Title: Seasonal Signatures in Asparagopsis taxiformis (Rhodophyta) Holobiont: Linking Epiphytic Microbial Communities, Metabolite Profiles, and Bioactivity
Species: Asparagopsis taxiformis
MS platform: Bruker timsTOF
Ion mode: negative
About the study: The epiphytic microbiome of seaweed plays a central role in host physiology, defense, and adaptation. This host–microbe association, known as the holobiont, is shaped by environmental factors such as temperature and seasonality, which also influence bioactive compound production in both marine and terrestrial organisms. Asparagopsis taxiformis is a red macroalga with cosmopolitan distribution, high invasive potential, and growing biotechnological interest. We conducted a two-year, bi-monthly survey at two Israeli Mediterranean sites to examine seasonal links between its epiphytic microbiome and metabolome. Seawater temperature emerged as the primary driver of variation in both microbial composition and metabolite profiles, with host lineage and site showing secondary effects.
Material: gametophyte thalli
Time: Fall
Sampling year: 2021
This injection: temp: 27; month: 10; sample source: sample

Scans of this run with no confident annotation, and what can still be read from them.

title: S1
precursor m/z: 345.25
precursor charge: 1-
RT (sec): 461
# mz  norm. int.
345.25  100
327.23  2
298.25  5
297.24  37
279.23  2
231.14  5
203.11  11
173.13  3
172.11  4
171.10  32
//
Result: Ion C19H37O3S-, likely [M-H]- of C19H38O3S; structure open. This scan alone may not settle the call. Confidence 0.74.

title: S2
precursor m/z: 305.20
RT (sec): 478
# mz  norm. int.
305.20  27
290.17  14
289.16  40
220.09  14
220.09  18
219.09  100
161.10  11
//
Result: Tentative composition C15H29O6-. This scan alone may not settle the call. Confidence 0.79.

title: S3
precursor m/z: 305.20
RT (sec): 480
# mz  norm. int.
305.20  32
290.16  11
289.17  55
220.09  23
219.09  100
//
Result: Tentative composition C15H29O6-. This scan alone may not settle the call. Confidence 0.79.

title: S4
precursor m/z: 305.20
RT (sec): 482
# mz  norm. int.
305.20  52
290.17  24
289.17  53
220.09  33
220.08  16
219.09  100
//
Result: Tentative composition C15H29O6-. This scan alone may not settle the call. Confidence 0.79.

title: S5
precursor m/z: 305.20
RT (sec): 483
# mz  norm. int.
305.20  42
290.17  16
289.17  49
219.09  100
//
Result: Tentative composition C15H29O6-. This scan alone may not settle the call.

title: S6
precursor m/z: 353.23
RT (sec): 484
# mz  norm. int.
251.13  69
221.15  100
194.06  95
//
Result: Tentative composition C20H33O5-. This scan alone may not settle the call. Confidence 0.76.

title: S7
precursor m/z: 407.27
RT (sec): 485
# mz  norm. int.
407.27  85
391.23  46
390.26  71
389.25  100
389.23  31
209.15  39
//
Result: Tentative composition C20H39O8-. May be an in-source fragment. Confidence 0.70.

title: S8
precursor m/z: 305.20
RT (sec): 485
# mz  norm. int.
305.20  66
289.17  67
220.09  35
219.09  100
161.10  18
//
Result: Tentative composition C15H29O6-. This scan alone may not settle the call.
